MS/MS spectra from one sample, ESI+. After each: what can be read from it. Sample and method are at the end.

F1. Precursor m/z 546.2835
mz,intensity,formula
88.0403,26,C3H6NO2+
98.9852,32,H4O4P+
119.0860,17,C9H11+
173.0213,40,C3H10O6P+
184.0741,19,C5H15NO4P+
203.1791,27,
269.2259,18,
287.2392,21,C20H31O+
361.2751,100,C23H37O3+
362.2780,35,
Call: Tentatively the lipid LPS 20:4 (C26H44NO9P, [M+H]+). Confidence 0.58. Elutes at 400 s.

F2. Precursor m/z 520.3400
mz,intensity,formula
104.1075,13,C5H14NO+
125.0019,6,
146.9819,5,
184.0736,100,C5H15NO4P+
185.0785,6,
337.2755,5,C21H37O3+
459.2507,5,
502.3276,4,
520.3405,18,C26H51NO7P+ (precursor)
Call: Likely formula C26H50NO7P ([M+H]+, ion C26H51NO7P+). Class: Glycerophospholipids. Confidence 0.96. Elutes at 417 s.

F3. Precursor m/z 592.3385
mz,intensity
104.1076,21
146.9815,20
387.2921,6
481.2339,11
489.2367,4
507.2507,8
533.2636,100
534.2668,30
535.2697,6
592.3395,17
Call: Composition C30H52NNaO7P+; not identified further. This scan alone may not settle the call. Elutes at 418 s.

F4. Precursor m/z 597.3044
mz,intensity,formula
98.9858,5,
155.0112,13,C3H8O5P+
173.0207,4,
261.0368,4,
263.2375,7,C18H31O+
337.2748,100,C21H37O3+
338.2782,24,
Call: Tentatively the lipid LPI 18:2 (C27H49O12P, [M+H]+). Confidence 0.67. Elutes at 391 s.

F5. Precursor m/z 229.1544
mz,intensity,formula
70.0666,10,
96.0814,6,C6H10N+
110.0717,18,
114.0561,10,C5H8NO2+
118.0864,7,C5H12NO2+
124.0759,6,C7H10NO+
142.0862,100,C7H12NO2+
143.0904,5,
229.1549,77,C11H21N2O3+ (precursor)
Call: [M]+ of C11H21N2O3, probably Tmap, CC(C(=O)N1CCCC1C(=O)[O-])[N+](C)(C)C. Confidence 0.77. Elutes at 15 s.
Ranked candidates for C11H20N2O3 [M]+: Tmap, CC(C(=O)N1CCCC1C(=O)[O-])[N+](C)(C)C: 0.77; other: 0.23

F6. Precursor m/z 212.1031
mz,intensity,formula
95.0611,29,C5H7N2+ (piece *Cc1cncn1C)
96.0686,55,
107.0613,8,C6H7N2+
109.0764,100,C6H9N2+
124.0870,11,C6H10N3+
126.1025,10,C6H12N3+
135.0549,11,
153.0665,31,C7H9N2O2+ (piece *C(Cc1cncn1C)C(=O)O)
166.0980,9,C8H12N3O+
212.1025,8,C9H14N3O3+ (precursor)
Call: [M+H]+ of C9H13N3O3, probably N-Acetyl-3-methylhistidine, CC(=O)NC(Cc1cncn1C)C(=O)O. Class: Carboxylic acids and derivatives. Confidence 0.78. Elutes at 13 s.
Ranked candidates for C9H13N3O3 [M+H]+: N-Acetyl-3-methylhistidine, CC(=O)NC(Cc1cncn1C)C(=O)O: 0.78; N-Acetyl-1-methyl-histidine, CC(=O)NC(Cc1cn(C)cn1)C(=O)O: 0.03; other: 0.19

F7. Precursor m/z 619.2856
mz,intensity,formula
155.0111,18,
173.0218,10,
203.1798,14,C15H23+
261.0369,11,
269.2272,14,C20H29+
287.2370,14,C18H32NaO+
361.2744,100,
362.2778,17,
540.0062,20,
619.2854,11,C27H49NaO12P+ (precursor)
Call: Tentatively the lipid LPI 18:2 (C27H49O12P, [M+Na]+). This scan alone may not settle the call. Confidence 0.65. Elutes at 391 s.

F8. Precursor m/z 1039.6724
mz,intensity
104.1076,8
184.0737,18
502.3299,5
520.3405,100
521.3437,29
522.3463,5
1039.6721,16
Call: Best ion formula, uncertain: C52H101N2O14P2+. Much of the strong signal is not assigned to this ion. Elutes at 408 s.

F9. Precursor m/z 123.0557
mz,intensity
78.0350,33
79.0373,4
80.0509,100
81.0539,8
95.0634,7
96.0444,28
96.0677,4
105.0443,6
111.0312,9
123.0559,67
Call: Composition C6H7N2O+; not identified further. This scan alone may not settle the call. Elutes at 19 s.

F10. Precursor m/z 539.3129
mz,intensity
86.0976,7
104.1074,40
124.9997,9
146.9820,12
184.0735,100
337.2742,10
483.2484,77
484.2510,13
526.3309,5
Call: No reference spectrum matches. No confident formula. Small ions: 104.1074 C5H14NO+, 86.0976 C5H12N+. Elutes at 409 s.

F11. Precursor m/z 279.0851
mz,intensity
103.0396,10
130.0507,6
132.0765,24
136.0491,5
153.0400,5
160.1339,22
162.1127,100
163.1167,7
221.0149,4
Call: Best ion formula, uncertain: C10H16KN4O3+. Another ion of the same compound would help confirm this. Elutes at 15 s.

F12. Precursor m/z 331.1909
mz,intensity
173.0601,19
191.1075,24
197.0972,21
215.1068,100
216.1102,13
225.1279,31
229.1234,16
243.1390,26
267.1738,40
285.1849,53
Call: Composition C20H27O4+; not identified further. May be an in-source fragment. Elutes at 397 s.

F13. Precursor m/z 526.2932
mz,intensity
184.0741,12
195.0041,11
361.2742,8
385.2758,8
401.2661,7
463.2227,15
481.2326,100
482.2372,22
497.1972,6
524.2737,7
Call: Composition C27H45NO7P+; not identified further. This scan alone may not settle the call. Elutes at 407 s.

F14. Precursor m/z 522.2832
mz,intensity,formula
88.0403,8,C3H6NO2+
95.0867,6,C7H11+
98.9852,12,H4O4P+
109.1019,5,C8H13+
155.0108,11,C3H8O5P+
173.0209,17,C3H10O6P+
263.2369,9,
337.2744,100,C21H37O3+
338.2782,27,
350.2699,14,C21H36NO3+
Call: Probably LPS 18:2, C24H44NO9P, as [M+H]+. Confidence 0.72. Elutes at 398 s.

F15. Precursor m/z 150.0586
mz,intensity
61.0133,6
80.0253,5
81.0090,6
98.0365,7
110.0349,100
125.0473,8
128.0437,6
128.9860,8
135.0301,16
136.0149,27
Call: Best ion formula, uncertain: C5H12NO2S+. Much of the strong signal is not assigned to this ion. Elutes at 20 s.

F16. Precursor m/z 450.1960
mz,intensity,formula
240.0332,22,C10H10NO4S+
266.0486,58,C12H12NO4S+
280.0640,42,C13H14NO4S+
290.1211,56,
291.1241,13,
292.0634,41,
336.1264,22,C20H18NO4+
362.1428,100,C19H24NO4S+
363.1463,21,
408.1474,45,
Call: Best ion formula, uncertain: C23H32NO6S+. Confidence 0.75. Elutes at 352 s.

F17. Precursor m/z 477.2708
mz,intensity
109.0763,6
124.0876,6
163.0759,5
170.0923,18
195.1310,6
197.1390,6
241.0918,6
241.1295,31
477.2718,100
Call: Best ion formula, uncertain: C24H37N4O6+. This scan alone may not settle the call. Elutes at 256 s.

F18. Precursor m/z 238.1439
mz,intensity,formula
109.0657,12,C7H9O+
119.0861,5,C9H11+
121.0895,4,
136.1120,30,C9H14N+
148.0767,23,C9H10NO+
149.0813,7,
150.1275,4,
178.1230,100,C11H16NO+
179.1261,10,
238.1438,11,C13H20NO3+ (precursor)
Call: Likely formula C13H19NO3 ([M+H]+, ion C13H20NO3+). This scan alone may not settle the call. Confidence 0.82. Elutes at 328 s.

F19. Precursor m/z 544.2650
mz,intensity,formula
98.9852,15,
133.1007,15,
173.0211,26,
203.1796,21,C15H23+
269.2275,19,C20H29+
287.2368,19,C18H32NaO+
361.2749,100,
362.2787,16,
374.2686,16,C21H37NNaO3+
457.2315,17,
Call: Tentatively the lipid LPS 18:2 (C24H44NO9P, [M+Na]+). This scan alone may not settle the call. Confidence 0.58. Elutes at 399 s.

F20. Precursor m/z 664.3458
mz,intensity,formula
140.0711,16,C7H10NO2+
152.0709,24,C8H10NO2+
188.0916,100,
206.1035,18,C8H16NO5+
294.0724,16,
361.2752,97,C23H37O3+
362.2776,27,
562.2881,17,
580.3022,51,C27H49O11P+•
581.3060,21,
Call: Likely formula C31H54NO12P ([M+H]+, ion C31H55NO12P+). Confidence 0.81. Elutes at 398 s.
Ranked candidates for C31H54NO12P [M+H]+: CCCCCC=CCC=CCC=CCC=CCCCC(=O)OC(CO)COP(=O)(O)OCCNCC1(O)OCC(O)C(O)C1O (in silico): 0.13; CCCCCC=CCC=CCC=CCC=CCCCC(=O)OCC(O)COP(=O)(O)OCCNCC1(O)OCC(O)C(O)C1O (in silico): 0.06; other: 0.81

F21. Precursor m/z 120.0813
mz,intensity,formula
77.0405,8,
80.0511,6,
91.0554,48,C7H7+
95.0495,14,
102.0470,8,
103.0549,100,C8H7+
104.0573,17,
105.0469,19,
118.0645,10,
120.0804,25,C8H10N+ (precursor)
Call: Composition C8H10N+; not identified further. This scan alone may not settle the call. Confidence 0.93. Elutes at 29 s.

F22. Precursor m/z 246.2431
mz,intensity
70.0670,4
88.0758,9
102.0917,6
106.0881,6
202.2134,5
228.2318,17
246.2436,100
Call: Composition C14H32NO2+; not identified further. This scan alone may not settle the call. Elutes at 302 s.

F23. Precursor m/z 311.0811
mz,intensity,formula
108.0449,33,C6H6NO+
154.0612,11,C6H8N3O2+ (piece *Nc1cc(OC)nc(OC)n1)
155.0686,7,
156.0113,40,C6H6NO2S+ (piece *S(=O)(=O)c1ccc(N)cc1)
156.0771,100,C6H10N3O2+ (piece *Nc1cc(OC)nc(OC)n1)
157.0787,7,
173.0588,7,
218.0236,9,C6H8N3O4S+ (piece *S(=O)(=O)Nc1cc(OC)nc(OC)n1)
245.1035,12,
311.0809,23,C12H15N4O4S+ (precursor)
Call: [M+H]+ of C12H14N4O4S, probably Sulfadimethoxine, COc1cc(NS(=O)(=O)c2ccc(N)cc2)nc(OC)n1. Class: Benzene and substituted derivatives. Confidence 0.79. Elutes at 259 s.
Ranked candidates for C12H14N4O4S [M+H]+: Sulfadimethoxine, COc1cc(NS(=O)(=O)c2ccc(N)cc2)nc(OC)n1: 0.79; sulphamoprine, COc1cc(OC)nc(NS(=O)(=O)c2ccc(N)cc2)n1: 0.09; Sulfadoxine, COc1ncnc(NS(=O)(=O)c2ccc(N)cc2)c1OC: 0.05; other: 0.07

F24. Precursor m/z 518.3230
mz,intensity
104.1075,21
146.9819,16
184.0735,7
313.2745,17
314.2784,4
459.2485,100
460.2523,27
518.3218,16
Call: Composition C24H50NNaO7P+; not identified further. Elutes at 420 s.

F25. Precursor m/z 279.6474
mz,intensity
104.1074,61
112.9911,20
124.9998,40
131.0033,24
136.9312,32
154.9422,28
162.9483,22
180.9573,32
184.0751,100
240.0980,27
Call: Likely inorganic or metal-containing ion. This scan alone may not settle the call. Confidence 0.78. Elutes at 410 s.

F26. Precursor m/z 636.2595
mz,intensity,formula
145.0607,32,C5H9N2O3+
162.0221,29,
177.0329,83,
179.0479,81,
283.1696,100,
284.1767,26,C17H22N3O+
308.0918,41,C10H18N3O6S+
317.1596,37,C19H25O2S+
561.2264,50,
636.2612,48,C30H42N3O10S+ (precursor)
Call: Best ion formula, uncertain: C30H42N3O10S+. Class: Carboxylic acids and derivatives. Confidence 0.69. Elutes at 318 s.

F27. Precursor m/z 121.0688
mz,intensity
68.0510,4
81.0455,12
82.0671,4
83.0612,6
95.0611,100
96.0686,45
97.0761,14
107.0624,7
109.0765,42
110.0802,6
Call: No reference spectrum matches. No confident formula. Elutes at 13 s.

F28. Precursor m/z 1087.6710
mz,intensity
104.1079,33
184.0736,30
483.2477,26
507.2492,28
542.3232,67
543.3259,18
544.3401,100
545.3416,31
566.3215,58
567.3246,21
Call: Composition C56H101N2O14P2+; not identified further. Another ion of the same compound would help confirm this. Much of the strong signal is not assigned to this ion. Elutes at 410 s.

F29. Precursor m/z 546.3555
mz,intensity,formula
104.1074,22,C5H14NO+
125.0004,8,C2H6O4P+
146.9822,30,
184.0736,100,C5H15NO4P+
185.0770,6,
339.2899,22,C21H39O3+
340.2947,6,
485.2634,22,
544.3367,10,
546.3558,18,C28H53NO7P+ (precursor)
Call: Tentatively the lipid LPC 20:3 (C28H52NO7P, [M+H]+). Another ion of the same compound would help confirm this. Confidence 0.66. Elutes at 422 s.

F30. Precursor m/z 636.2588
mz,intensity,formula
145.0608,21,C5H9N2O3+
162.0218,21,
177.0332,63,C5H9N2O3S+
179.0488,82,
233.0594,22,
283.1696,100,
284.1725,22,
308.0915,97,C10H18N3O6S+
561.2260,42,
636.2592,76,C30H42N3O10S+ (precursor)
Call: Best ion formula, uncertain: C30H42N3O10S+. Class: Carboxylic acids and derivatives. Confidence 0.69. Elutes at 295 s.

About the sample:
Source given for the study: food metagenome
MS platform: maXis
Study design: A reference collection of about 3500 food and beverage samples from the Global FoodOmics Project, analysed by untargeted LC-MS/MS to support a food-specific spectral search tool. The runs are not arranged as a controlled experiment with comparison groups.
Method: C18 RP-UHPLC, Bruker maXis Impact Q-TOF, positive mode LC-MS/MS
Material: food and beverage
Extract: ethanol
Project: Global Foodomics dataset 3500
Repository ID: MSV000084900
